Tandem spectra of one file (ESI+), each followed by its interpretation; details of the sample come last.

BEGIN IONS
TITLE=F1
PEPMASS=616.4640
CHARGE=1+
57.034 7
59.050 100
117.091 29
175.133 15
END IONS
Likely PPG (10), CC(O)COC(C)COC(C)COC(C)COC(C)COC(C)COC(C)COC(C)COC(C)COC(C)CO (C30H62O11, [M+NH4]+). Class: Organooxygen compounds. Confidence 0.81. Eluted at 8.3 min.
Structure candidates for C30H62O11 [M+NH4]+, most likely first: PPG (10), CC(O)COC(C)COC(C)COC(C)COC(C)COC(C)COC(C)COC(C)COC(C)COC(C)CO: 81%; CC(O)COC(C)COC(C)COC(C)COC(C)COCC(C)OCC(C)OCC(C)OCC(C)OCC(C)O: 6%; none of these: 13%

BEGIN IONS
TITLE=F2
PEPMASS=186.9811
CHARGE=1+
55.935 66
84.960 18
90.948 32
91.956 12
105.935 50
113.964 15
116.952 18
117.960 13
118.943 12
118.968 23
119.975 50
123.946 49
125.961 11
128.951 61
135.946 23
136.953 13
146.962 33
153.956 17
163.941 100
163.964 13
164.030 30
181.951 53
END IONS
Likely inorganic or metal-containing ion. Confidence 0.80. Eluted at 8.3 min.

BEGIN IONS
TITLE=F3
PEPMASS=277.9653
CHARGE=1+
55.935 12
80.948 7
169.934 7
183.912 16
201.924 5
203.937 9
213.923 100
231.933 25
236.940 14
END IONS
Likely inorganic or metal-containing ion. Confidence 0.80. Eluted at 8.4 min.

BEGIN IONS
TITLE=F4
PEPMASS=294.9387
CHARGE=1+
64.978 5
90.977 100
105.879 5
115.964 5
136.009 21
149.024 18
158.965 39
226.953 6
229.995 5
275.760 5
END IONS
Reads as salt cluster ion (C4H4O8Na5+). Confidence 0.92. Eluted at 8.4 min.

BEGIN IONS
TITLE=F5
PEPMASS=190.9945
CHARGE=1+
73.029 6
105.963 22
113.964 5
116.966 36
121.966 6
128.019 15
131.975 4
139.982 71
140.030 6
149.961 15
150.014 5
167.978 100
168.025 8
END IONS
Likely inorganic or metal-containing ion. Confidence 0.80. Eluted at 8.4 min.

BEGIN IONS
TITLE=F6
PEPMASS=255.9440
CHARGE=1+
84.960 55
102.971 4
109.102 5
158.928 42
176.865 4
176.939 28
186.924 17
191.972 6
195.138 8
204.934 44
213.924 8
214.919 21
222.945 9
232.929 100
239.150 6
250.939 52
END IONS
Likely inorganic or metal-containing ion. Confidence 0.80. Eluted at 8.4 min.

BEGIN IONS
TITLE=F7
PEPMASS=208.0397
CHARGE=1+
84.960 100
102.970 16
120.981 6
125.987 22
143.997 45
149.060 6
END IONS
Reads as calcium adduct ion (CaC7H10N3O2+). Confidence 0.80. Eluted at 8.5 min.

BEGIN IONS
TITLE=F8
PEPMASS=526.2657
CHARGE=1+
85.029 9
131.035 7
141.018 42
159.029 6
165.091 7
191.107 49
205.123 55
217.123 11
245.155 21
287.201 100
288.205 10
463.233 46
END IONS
Peaks explained: 287.201 C19H27O2+, 205.123 C13H17O2+, 191.107 C12H15O2+. Ion C26H40NO10+, likely [M+NH4]+ of C26H36O10; structure open. Class: Prenol lipids. Confidence 0.88. Eluted at 8.5 min.

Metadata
Acquired on: Q-Exactive plus
Preparation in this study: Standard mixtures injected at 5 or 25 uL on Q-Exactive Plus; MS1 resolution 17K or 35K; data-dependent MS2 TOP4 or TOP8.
Dose: 0.25 relative concentration
Run type: standard
Method: MS1 resolution 35K, TOP4
Material: NIST standard mixture
Project: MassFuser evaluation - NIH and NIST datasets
